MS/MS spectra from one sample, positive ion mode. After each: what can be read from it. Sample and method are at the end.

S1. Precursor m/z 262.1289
s 30-100%:
129.0552 [C6H9O3+ loss of C5H11NO3]
m 5-30%:
71.0502 [C4H7O+ loss of C7H13NO5]; 111.0446 [C6H7O2+ loss of C5H13NO4]; 130.0584; 199.0968 [C10H15O4+ loss of CH5NO2]; 217.1074 [C10H17O5+ loss of CH3NO]
w 0-5%:
67.0553; 83.0500; 101.0605; 120.0812; 200.1001
Call: Likely formula C11H16O6 ([M+NH4]+, ion C11H20NO6+). Estimated probability 0.76. tR 4.8 min.

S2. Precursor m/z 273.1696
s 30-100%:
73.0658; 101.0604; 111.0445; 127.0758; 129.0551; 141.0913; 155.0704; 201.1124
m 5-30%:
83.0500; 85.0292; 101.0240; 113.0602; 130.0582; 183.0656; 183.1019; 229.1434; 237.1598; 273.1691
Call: Candidate ion formulas, none certain: C14H25O5+ (87% of fragment height). If right, neutral C14H24O5, [M+H]+. Assuming C14H25O5+: main product ions: 229.1434 C12H21O4+, 201.1124 C10H17O4+, 183.1019 C10H15O3+, 155.0704 C8H11O3+, 141.0913 C8H13O2+, 129.0551 C6H9O3+, 127.0758 C7H11O2+, 113.0602 C6H9O2+, 111.0445 C6H7O2+, 101.0604 C5H9O2+, 101.0240 C4H5O3+, 85.0292 C4H5O2+, 83.0500 C5H7O+, 73.0658 C4H9O+. tR 4.8 min.

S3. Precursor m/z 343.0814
s 30-100%:
217.0498 [C12H9O4+ loss of C6H6O3]
m 5-30%:
86.0972; 101.0604; 151.0391 [C8H7O3+ loss of C10H8O4]; 218.0531; 259.0601 [C14H11O5+ loss of C4H4O2]; 301.0714 [C16H13O6+ loss of C2H2O]; 343.0814 [precursor]
w 0-5%:
100.1128; 111.0446; 120.0812; 211.1082; 215.1184; 260.0635; 301.1065; 302.0747; 325.0710; 341.1203
Call: Ion formula probably C18H15O7+. Estimated probability 0.64. tR 4.8 min.

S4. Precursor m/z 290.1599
s 30-100%:
73.0658 [C4H9O+]; 101.0605 [C5H9O2+ loss of C8H15NO4]; 129.0551 [C6H9O3+ loss of C7H15NO3]; 173.0812 [C8H13O4+ loss of C5H11NO2]
m 5-30%:
86.0972; 101.0240 [C4H5O3+ loss of C9H19NO3]; 102.0638; 103.0397 [C4H7O3+ loss of C9H17NO3]; 111.0446 [C6H7O2+ loss of C7H17NO4]; 115.0395 [C5H7O3+ loss of C8H17NO3]; 115.0758 [C6H11O2+ loss of C7H13NO4]; 143.0705 [C7H11O3+ loss of C6H13NO3]; 155.0704 [C8H11O3+ loss of C5H13NO3]; 160.1334 [C8H18NO2+ loss of C5H6O4]; 171.0655 [C8H11O4+ loss of C5H13NO2]; 172.0971 [C8H14NO3+ loss of C5H10O3]; 201.1122 [C10H17O4+ loss of C3H7NO2]; 231.0656
Call: Ion formula probably C13H24NO6+. Estimated probability 0.82. tR 4.8 min.

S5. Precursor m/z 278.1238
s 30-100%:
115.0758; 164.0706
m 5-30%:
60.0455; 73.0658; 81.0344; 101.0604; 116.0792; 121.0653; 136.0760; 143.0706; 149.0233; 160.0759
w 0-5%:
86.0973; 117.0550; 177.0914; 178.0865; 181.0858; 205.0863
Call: Candidate ion formulas, none certain: C11H20NO7+ (82% of fragment height). If right, neutral C11H19NO7, [M+H]+. Assuming C11H20NO7+: fragment formulas: 181.0858 C10H13O3+, 178.0865 C10H12NO2+, 164.0706 C9H10NO2+, 160.0759 C10H10NO+, 149.0233 C8H5O3+, 143.0706 C7H11O3+, 136.0760 C8H10NO+, 121.0653 C8H9O+, 117.0550 C5H9O3+, 115.0758 C6H11O2+, 101.0604 C5H9O2+, 86.0973 C5H12N+, 81.0344 C5H5O+, 73.0658 C4H9O+, 60.0455 C2H6NO+. tR 4.8 min.

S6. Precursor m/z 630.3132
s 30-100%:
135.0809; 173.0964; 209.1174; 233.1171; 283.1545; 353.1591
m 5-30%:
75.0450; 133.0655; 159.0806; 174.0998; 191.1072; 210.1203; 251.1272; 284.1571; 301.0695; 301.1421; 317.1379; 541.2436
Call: By mass alone: 135.0809 C9H11O+, 75.0450 C3H7O2+. tR 4.8 min.

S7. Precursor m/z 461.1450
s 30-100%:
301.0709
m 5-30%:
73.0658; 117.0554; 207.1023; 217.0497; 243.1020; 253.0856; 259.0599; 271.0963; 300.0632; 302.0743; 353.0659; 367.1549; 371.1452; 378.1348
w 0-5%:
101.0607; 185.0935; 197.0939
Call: By mass alone: 117.0554 C5H9O3+, 73.0658 C4H9O+. Candidate ion formulas, none certain: C24H21N4O6+ (92% of fragment height). tR 4.8 min.

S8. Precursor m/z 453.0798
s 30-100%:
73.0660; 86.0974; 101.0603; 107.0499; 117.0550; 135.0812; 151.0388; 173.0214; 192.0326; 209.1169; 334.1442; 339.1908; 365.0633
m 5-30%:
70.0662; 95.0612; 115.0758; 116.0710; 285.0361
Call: By mass alone: 135.0812 C9H11O+, 117.0550 C5H9O3+, 116.0710 C5H10NO2+, 115.0758 C6H11O2+, 107.0499 C7H7O+, 101.0603 C5H9O2+, 95.0612 C5H7N2+, 86.0974 C5H12N+. tR 4.8 min.

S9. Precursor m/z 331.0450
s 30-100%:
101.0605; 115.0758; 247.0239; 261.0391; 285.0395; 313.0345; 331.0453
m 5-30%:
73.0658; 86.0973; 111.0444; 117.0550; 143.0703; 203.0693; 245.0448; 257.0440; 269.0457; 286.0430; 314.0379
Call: Losses from the precursor: CH2O2 to 285.0395, C3H2O3 to 245.0448. By mass alone: 117.0550 C5H9O3+, 115.0758 C6H11O2+, 111.0444 C6H7O2+, 101.0605 C5H9O2+, 86.0973 C5H12N+. tR 4.8 min.

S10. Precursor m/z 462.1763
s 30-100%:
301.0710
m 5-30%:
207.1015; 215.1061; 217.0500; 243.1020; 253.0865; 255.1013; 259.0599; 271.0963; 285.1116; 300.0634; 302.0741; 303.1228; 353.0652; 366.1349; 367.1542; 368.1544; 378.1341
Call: No annotation. tR 4.8 min.

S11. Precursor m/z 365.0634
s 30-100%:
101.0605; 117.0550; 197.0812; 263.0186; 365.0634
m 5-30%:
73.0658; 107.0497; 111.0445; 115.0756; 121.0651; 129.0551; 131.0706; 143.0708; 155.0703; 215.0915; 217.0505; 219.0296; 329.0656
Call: Candidate ion formulas, none certain: C13H18O10P+ (100% of fragment height); C14H18ClO9+ (100% of fragment height); C18H14NaO7+ (96% of fragment height). If right, neutral C13H17O10P, [M+H]+. Assuming C13H18O10P+: main product ions: 263.0186 C12H7O7+, 219.0296 C11H7O5+, 217.0505 C12H9O4+, 215.0915 C10H15O5+, 197.0812 C10H13O4+, 155.0703 C8H11O3+, 143.0708 C7H11O3+, 131.0706 C6H11O3+, 129.0551 C6H9O3+, 121.0651 C8H9O+, 117.0550 C5H9O3+, 115.0756 C6H11O2+, 111.0445 C6H7O2+, 107.0497 C7H7O+, 101.0605 C5H9O2+, 73.0658 C4H9O+. tR 4.8 min.

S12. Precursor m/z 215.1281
s 30-100%:
73.0658 [C4H9O+ loss of C7H10O3]; 101.0604 [C5H9O2+ loss of C6H10O2]; 115.0758 [C6H11O2+ loss of C5H8O2]
m 5-30%:
71.0502 [C4H7O+ loss of C7H12O3]; 87.0449 [C4H7O2+ loss of C7H12O2]; 101.0241 [C4H5O3+ loss of C7H14O]; 102.0637; 111.0445 [C6H7O2+ loss of C5H12O2]; 115.0394 [C5H7O3+ loss of C6H12O]; 116.0791; 117.0550 [C5H9O3+ loss of C6H10O]; 129.0551 [C6H9O3+ loss of C5H10O]; 145.0497 [C6H9O4+ loss of C5H10]; 155.0703 [C8H11O3+ loss of C3H8O]; 173.0811 [C8H13O4+ loss of C3H6]
w 0-5%:
68.0505; 69.0709 [C5H9+ loss of C6H10O4]; 99.0447 [C5H7O2+ loss of C6H12O2]
Call: Ion formula probably C11H19O4+. Estimated probability 0.53. tR 4.8 min.

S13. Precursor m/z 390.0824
s 30-100%:
149.0236 [C8H5O3+]; 331.0451 [C16H11O8+ loss of C2H5NO]
m 5-30%:
71.0866; 167.0341 [C8H7O4+]; 313.0346 [C16H9O7+ loss of C2H7NO2]; 332.0483; 355.0446 [C18H11O8+ loss of H2O + NH3]
w 0-5%:
57.0710 [C4H9+]; 70.0662; 100.1128; 217.0500; 247.0241; 285.0396 [C15H9O6+ loss of C3H7NO3]; 303.0499; 314.0383; 333.0509; 356.0482
Call: Ion formula probably C18H16NO9+. This ion alone may not settle the call. Estimated probability 0.63. tR 4.9 min.

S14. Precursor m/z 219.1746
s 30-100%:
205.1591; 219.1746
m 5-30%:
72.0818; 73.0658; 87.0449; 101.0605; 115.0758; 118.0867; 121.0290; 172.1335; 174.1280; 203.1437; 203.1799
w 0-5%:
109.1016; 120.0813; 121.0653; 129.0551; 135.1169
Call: By mass alone: 174.1280 C12H16N+, 135.1169 C10H15+, 121.0653 C8H9O+, 109.1016 C8H13+, 73.0658 C4H9O+. tR 4.9 min.

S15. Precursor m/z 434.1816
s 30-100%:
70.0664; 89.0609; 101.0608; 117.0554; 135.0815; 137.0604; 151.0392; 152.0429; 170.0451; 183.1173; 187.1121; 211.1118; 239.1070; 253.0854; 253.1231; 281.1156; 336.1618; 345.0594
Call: By mass alone: 135.0815 C9H11O+, 117.0554 C5H9O3+, 101.0608 C5H9O2+. tR 4.9 min.

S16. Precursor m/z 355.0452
s 30-100%:
313.0346 [C16H9O7+ loss of C2H2O]
m 5-30%:
69.0709; 73.0659; 86.0974; 101.0604; 115.0759; 117.0549; 121.0652; 132.1026; 151.0385; 181.0865; 239.0522; 308.9005; 314.0378; 337.0348; 355.0446 [precursor]
w 0-5%:
179.0341; 339.0502
Call: Ion formula probably C18H11O8+. This ion alone may not settle the call. Estimated probability 0.75. tR 4.9 min.

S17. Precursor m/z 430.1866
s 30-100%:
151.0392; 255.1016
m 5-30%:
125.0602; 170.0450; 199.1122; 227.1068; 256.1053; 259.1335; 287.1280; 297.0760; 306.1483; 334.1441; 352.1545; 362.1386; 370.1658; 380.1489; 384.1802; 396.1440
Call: Probably not a sample metabolite as such: calcium adduct ion, CaC17H32N3O7+. Estimated probability 0.55. tR 4.9 min.

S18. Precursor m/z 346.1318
s 30-100%:
165.0912 [C10H13O2+ loss of C5H11NO4S]; 217.0498 [C12H9O4+ loss of C3H15NO2S]; 218.0532; 303.0496
m 5-30%:
83.0500 [C5H7O+]; 101.0604 [C5H9O2+]; 109.1016 [C8H13+]; 122.0275 [C3H8NO2S+]; 137.0965 [C9H13O+]; 164.0379 [C5H10NO3S+ loss of C10H14O3]; 166.0948; 183.1020 [C10H15O3+ loss of C5H9NO3S]; 189.0554 [C11H9O3+ loss of C4H15NO3S]; 219.0552; 285.0757; 302.0744; 304.0528; 344.0847
Call: Likely formula C15H23NO6S ([M+H]+, ion C15H24NO6S+). This scan alone may not settle the call. Estimated probability 0.80. tR 4.9 min.

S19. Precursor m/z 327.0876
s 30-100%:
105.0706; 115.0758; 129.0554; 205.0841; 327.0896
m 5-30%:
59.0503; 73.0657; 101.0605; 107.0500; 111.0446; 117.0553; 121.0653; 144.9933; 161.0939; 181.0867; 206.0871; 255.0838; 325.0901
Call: By mass alone: 129.0554 C6H9O3+, 121.0653 C8H9O+, 117.0553 C5H9O3+, 115.0758 C6H11O2+, 111.0446 C6H7O2+, 107.0500 C7H7O+, 105.0706 C8H9+, 101.0605 C5H9O2+, 73.0657 C4H9O+. tR 4.9 min.

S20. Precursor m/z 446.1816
s 30-100%:
151.0392 [C8H7O3+]; 227.1066 [C15H15O2+]; 255.1015 [C16H15O3+ loss of C7H13NO5]; 287.1283 [C17H19O4+ loss of C6H9NO4]; 380.1492 [C22H22NO5+ loss of CH6O3]
m 5-30%:
170.0452 [C7H8NO4+]; 199.1123 [C14H15O+]; 209.0963 [C15H13O+]; 253.0866 [C16H13O3+ loss of C7H15NO5]; 259.1329 [C16H19O3+ loss of C7H9NO5]; 271.0959; 326.1390 [C19H20NO4+ loss of C4H8O4]; 334.1436 [C21H20NO3+ loss of C2H8O5]; 350.1391 [C21H20NO4+ loss of C2H8O4]; 352.1550 [C21H22NO4+ loss of C2H6O4]; 362.1392 [C22H20NO4+ loss of CH8O4]; 368.1501 [C21H22NO5+ loss of C2H6O3]; 396.1441 [C22H22NO6+ loss of CH6O2]
Call: Ion formula probably C23H28NO8+. Estimated probability 0.65. tR 4.9 min.

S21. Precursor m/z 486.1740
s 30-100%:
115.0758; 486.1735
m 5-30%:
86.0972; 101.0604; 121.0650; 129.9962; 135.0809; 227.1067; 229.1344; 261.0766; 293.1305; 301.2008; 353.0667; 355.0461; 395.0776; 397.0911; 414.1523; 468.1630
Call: By mass alone: 135.0809 C9H11O+, 115.0758 C6H11O2+, 101.0604 C5H9O2+, 86.0972 C5H12N+. tR 4.9 min.

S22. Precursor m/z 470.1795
s 30-100%:
339.0503 [C16H12NaO7+ loss of C7H17NO]; 470.1788 [precursor]
m 5-30%:
340.0536; 452.1692 [C23H27NNaO7+ loss of H2O]
w 0-5%:
101.0605; 283.1309; 311.0551; 334.1446
Call: Ion formula probably C23H29NNaO8+. This ion alone may not settle the call. Estimated probability 0.57. tR 4.9 min.

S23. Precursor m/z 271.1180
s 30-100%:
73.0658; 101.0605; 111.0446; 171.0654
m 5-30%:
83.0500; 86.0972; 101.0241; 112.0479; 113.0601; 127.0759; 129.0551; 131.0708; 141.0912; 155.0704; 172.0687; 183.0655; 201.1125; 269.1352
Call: Candidate ion formulas, none certain: C13H19O6+ (84% of fragment height). If right, neutral C13H18O6, [M+H]+. Assuming C13H19O6+: fragment formulas: 201.1125 C10H17O4+, 183.0655 C9H11O4+, 171.0654 C8H11O4+, 155.0704 C8H11O3+, 141.0912 C8H13O2+, 131.0708 C6H11O3+, 129.0551 C6H9O3+, 127.0759 C7H11O2+, 113.0601 C6H9O2+, 111.0446 C6H7O2+, 101.0605 C5H9O2+, 101.0241 C4H5O3+, 83.0500 C5H7O+, 73.0658 C4H9O+. tR 4.9 min.

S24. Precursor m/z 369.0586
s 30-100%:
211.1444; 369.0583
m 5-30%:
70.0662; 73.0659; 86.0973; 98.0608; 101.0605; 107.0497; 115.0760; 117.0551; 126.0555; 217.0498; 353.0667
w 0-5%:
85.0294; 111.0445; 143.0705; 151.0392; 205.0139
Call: By mass alone: 126.0555 C6H8NO2+, 117.0551 C5H9O3+, 115.0760 C6H11O2+, 111.0445 C6H7O2+, 107.0497 C7H7O+, 101.0605 C5H9O2+, 98.0608 C5H8NO+, 86.0973 C5H12N+, 85.0294 C4H5O2+. tR 4.9 min.

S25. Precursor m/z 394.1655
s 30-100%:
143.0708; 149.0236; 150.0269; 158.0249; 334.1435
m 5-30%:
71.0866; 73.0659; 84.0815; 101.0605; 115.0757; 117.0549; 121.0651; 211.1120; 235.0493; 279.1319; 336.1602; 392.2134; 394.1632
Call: By mass alone: 143.0708 C7H11O3+, 117.0549 C5H9O3+, 115.0757 C6H11O2+, 101.0605 C5H9O2+, 84.0815 C5H10N+. tR 4.9 min.

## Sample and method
Organism: Fusarium fujikuroi
Mass spectrometer: Q Exactive
Study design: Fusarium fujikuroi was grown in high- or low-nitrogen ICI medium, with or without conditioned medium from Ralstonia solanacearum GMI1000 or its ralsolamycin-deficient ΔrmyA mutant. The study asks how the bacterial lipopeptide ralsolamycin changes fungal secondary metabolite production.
Run details: treatment: conditioned medium of R. solanacearum ΔrmyA mutant (no ralsolamycin); medium: low-nitrogen ICI medium (6 mM NH4NO3); material: culture extract
Dataset: Fusarium
Accession: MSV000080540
